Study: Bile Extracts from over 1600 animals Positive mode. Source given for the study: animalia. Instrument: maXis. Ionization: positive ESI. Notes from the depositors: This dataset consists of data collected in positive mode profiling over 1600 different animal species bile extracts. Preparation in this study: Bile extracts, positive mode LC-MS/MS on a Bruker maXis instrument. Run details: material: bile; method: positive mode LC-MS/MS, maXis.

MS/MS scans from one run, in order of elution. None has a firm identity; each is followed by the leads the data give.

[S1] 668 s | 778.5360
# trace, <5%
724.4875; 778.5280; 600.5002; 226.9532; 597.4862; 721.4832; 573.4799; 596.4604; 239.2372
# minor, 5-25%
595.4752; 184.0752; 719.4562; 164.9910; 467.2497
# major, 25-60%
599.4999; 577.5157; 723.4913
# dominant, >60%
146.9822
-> Ion formula C44H77NO8P+; adduct and structure open. This scan alone may not settle the call.
Fragment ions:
  724.4875 C40H71NO8P+
  723.4913 C41H72O8P+
  595.4752 C39H63O4+
  577.5157 C37H69O4+

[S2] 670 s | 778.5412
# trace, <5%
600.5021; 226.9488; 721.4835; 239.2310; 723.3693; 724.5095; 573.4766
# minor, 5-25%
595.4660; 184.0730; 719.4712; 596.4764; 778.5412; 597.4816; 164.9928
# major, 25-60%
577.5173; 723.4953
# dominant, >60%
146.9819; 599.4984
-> Ion formula C44H77NO8P+; adduct and structure open. Class: Glycerophospholipids. This scan alone may not settle the call.
Fragment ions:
  778.5412 precursor
  723.4953 C41H72O8P+
  721.4835 C41H70O8P+
  596.4764 C35H67NO4P+
  577.5173 C37H69O4+

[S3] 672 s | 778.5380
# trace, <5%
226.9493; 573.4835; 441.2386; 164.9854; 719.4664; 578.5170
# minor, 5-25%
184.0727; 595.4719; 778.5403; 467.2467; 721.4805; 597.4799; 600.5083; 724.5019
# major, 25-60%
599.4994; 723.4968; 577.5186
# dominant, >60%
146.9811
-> Ion formula C44H77NO8P+; adduct and structure open. This scan alone may not settle the call.
Fragment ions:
  778.5403 precursor
  723.4968 C41H72O8P+
  721.4805 C41H70O8P+
  577.5186 C37H69O4+
  441.2386 C23H38O6P+

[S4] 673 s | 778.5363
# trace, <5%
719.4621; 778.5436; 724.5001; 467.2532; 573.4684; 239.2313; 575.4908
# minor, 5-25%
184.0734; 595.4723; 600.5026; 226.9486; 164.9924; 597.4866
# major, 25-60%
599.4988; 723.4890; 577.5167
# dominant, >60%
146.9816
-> Ion formula C44H77NO8P+; adduct and structure open. This scan alone may not settle the call.
Fragment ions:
  778.5436 precursor
  724.5001 C44H71NO5P+
  723.4890 C41H72O8P+
  719.4621 C41H68O8P+
  577.5167 C37H69O4+

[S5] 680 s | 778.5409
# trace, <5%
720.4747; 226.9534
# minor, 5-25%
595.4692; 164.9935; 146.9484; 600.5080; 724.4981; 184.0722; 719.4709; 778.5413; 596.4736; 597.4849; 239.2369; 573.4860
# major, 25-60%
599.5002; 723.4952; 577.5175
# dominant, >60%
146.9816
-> Ion formula C44H77NO8P+; adduct and structure open. Class: Glycerophospholipids. This scan alone may not settle the call.
Fragment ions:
  778.5413 precursor
  723.4952 C41H72O8P+
  599.5002 C39H67O4+
  577.5175 C37H69O4+
  573.4860 C37H65O4+
  239.2369 C16H31O+
  164.9935 C4H6O5P+
  146.9484 C3O5P+

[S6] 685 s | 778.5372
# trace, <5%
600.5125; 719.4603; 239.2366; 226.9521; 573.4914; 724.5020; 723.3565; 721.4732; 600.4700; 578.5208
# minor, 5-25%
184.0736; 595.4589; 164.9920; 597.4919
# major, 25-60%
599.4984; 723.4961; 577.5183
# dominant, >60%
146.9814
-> Ion formula C44H77NO8P+; adduct and structure open. Class: Glycerophospholipids. This scan alone may not settle the call.
Fragment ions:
  723.4961 C41H72O8P+
  719.4603 C41H68O8P+
  597.4919 C39H65O4+
  577.5183 C37H69O4+
  239.2366 C16H31O+

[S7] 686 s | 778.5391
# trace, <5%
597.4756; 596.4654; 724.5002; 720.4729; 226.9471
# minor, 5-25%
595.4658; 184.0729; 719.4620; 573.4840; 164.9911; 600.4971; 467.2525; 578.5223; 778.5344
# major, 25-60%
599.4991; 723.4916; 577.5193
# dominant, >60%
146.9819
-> Ion formula C44H77NO8P+; adduct and structure open. This scan alone may not settle the call.
Fragment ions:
  778.5344 precursor
  723.4916 C41H72O8P+
  719.4620 C41H68O8P+
  600.4971 C38H66NO4+
  577.5193 C37H69O4+
  467.2525 C25H40O6P+

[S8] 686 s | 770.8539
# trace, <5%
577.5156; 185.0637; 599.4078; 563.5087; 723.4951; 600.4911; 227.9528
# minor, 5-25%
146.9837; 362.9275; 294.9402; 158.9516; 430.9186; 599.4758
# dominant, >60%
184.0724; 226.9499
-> Probably not a sample metabolite as such: salt cluster ion, C11H7O18F6Na10+. This scan alone may not settle the call.

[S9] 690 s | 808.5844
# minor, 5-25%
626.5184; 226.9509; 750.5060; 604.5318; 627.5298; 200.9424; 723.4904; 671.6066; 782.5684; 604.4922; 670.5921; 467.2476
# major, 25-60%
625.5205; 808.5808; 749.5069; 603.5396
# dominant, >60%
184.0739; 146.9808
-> A weak lead: PC O-38:6;O, C46H82NO8P, [M+H]+. This scan alone may not settle the call.
Fragment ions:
  808.5808 precursor
  782.5684 C44H81NO8P+
  750.5060 C42H73NO8P+
  749.5069 C43H74O8P+
  723.4904 C41H72O8P+
  604.5318 C38H70NO4+
  604.4922 C37H66NO5+
  603.5396 C39H71O4+

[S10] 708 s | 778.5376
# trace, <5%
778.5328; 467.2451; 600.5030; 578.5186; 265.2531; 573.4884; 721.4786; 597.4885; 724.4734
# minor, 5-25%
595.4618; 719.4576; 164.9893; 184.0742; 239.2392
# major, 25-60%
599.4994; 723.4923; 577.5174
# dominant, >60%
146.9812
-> Ion formula C44H77NO8P+; adduct and structure open. This scan alone may not settle the call.
Fragment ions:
  778.5328 precursor
  723.4923 C41H72O8P+
  719.4576 C41H68O8P+
  577.5174 C37H69O4+

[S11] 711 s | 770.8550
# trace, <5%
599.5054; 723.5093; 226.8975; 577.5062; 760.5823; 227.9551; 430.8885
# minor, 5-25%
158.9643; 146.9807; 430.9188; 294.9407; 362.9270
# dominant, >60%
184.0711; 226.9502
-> Probably not a sample metabolite as such: salt cluster ion, C11H7O18F6Na10+. This scan alone may not settle the call.

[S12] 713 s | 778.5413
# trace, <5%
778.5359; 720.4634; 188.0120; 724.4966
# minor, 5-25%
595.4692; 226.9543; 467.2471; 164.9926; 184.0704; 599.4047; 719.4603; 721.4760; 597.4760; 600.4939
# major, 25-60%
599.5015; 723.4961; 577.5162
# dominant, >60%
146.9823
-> Ion formula probably C44H77NO8P+. This scan alone may not settle the call.
Fragment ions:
  778.5359 precursor
  723.4961 C41H72O8P+
  721.4760 C41H70O8P+
  719.4603 C41H68O8P+
  599.5015 C39H67O4+
  599.4047 C33H60O7P+
  577.5162 C37H69O4+

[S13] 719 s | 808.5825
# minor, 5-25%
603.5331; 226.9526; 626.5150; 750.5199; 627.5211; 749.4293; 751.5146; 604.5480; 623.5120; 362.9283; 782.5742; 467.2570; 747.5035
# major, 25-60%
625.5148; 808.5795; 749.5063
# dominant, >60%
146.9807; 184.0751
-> Ion formula C46H83NO8P+; adduct and structure open.
Fragment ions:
  808.5795 precursor
  782.5742 C44H81NO8P+
  749.5063 C43H74O8P+
  603.5331 C39H71O4+
  467.2570 C25H40O6P+

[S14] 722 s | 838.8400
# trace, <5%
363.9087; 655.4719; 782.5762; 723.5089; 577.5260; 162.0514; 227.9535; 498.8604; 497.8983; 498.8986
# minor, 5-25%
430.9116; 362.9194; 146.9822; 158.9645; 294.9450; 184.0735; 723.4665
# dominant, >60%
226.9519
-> Probably not a sample metabolite as such: salt cluster ion, C12H8O20F6Na11+.

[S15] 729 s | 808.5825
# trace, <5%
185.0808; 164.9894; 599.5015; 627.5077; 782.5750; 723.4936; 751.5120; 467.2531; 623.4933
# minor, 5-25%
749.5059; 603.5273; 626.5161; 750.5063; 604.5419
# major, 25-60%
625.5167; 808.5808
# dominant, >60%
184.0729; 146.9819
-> Ion formula probably C44H84NNaO8P+. This scan alone may not settle the call.
Fragment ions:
  808.5808 precursor
  749.5059 C41H75NaO8P+
  723.4936 C39H73NaO8P+
  185.0808 C9H13O4+

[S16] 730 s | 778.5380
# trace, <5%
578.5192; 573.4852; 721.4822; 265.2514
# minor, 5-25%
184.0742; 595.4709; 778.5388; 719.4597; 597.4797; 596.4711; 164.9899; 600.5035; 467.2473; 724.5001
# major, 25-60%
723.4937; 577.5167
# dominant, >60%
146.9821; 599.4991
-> Ion formula C44H77NO8P+; adduct and structure open. This scan alone may not settle the call.
Fragment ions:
  778.5388 precursor
  724.5001 C44H71NO5P+
  723.4937 C41H72O8P+
  721.4822 C41H70O8P+
  719.4597 C41H68O8P+
  577.5167 C37H69O4+
  573.4852 C37H65O4+
